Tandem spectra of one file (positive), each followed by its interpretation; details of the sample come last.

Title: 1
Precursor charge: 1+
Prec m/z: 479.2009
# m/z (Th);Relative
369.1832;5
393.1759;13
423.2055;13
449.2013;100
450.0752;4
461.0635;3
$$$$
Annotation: Formula candidates: C30H27N2O4+ (score 0.37, explains 57%). Eluted at 0.2 min.

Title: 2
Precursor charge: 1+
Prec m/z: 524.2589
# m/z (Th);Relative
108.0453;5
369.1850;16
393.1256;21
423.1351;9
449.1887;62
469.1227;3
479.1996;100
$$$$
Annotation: Formula candidates: C23H44NO8P2+ (score 0.18, explains 90%). Neutral losses: C2H7N to 479.1996. Low-mass fragments fit 108.0453 C6H6NO+. Eluted at 0.4 min.

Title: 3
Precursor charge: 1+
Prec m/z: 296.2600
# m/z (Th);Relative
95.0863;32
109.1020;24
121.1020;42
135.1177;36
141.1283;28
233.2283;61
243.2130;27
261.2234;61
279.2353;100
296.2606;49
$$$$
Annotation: Ion formula C18H34NO2+; adduct and structure open. Eluted at 0.9 min.
Peak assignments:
- 296.2606 C18H34NO2+ (precursor)
- 261.2234 C18H29O+
- 243.2130 C18H27+
- 233.2283 C17H29+
- 141.1283 C9H17O+
- 135.1177 C10H15+
- 121.1020 C9H13+
- 109.1020 C8H13+
- 95.0863 C7H11+

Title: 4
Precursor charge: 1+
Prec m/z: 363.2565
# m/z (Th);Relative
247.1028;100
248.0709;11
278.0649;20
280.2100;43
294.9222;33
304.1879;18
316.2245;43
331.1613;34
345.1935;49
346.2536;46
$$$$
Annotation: Best ion formula, uncertain: C22H35O4+. A better scan would help confirm this. Some main peaks are unassigned, so the spectrum may be mixed. Eluted at 1.3 min.

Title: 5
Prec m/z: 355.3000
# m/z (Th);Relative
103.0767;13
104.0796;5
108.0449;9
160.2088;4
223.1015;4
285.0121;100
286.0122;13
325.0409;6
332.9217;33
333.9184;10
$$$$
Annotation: Reads as siloxane background ion. Eluted at 1.6 min.

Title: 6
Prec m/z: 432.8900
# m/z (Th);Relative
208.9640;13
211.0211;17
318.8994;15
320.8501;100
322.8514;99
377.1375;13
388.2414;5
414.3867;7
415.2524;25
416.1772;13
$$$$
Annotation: Reads as inorganic or metal-containing ion. A better scan would help confirm this. Eluted at 2.6 min.

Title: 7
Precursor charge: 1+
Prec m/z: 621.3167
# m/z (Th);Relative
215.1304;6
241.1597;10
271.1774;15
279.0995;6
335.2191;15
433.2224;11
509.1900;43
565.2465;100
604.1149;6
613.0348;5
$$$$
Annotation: Ion formula C33H51O7P2+; adduct and structure open. A better scan would help confirm this. Eluted at 3.1 min.

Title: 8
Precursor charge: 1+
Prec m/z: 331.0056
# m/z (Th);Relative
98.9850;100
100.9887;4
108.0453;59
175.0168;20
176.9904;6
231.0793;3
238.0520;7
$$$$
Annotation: Formula candidates: C9H12N2NaO6S2+ (score 0.11, explains 64%). Low-mass fragments fit 108.0453 C6H6NO+. Eluted at 3.2 min.

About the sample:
Species: Mus musculus
Instrument: LTQ Orbitrap Velos
Study design: Lipidomics of mouse dendritic cells infected with wild-type West Nile virus (NY strain), compared with mock-inoculated and untreated cells. Cells were sampled over a time course from 0 to 24 hours with two biological replicates per condition.
Preparation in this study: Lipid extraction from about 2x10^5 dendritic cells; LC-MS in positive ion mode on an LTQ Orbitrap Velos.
Sample: method: lipidomics, positive mode, LTQ Orbitrap Velos; material: dendritic cells; time: 4 h; treatment: mock inoculum
Study: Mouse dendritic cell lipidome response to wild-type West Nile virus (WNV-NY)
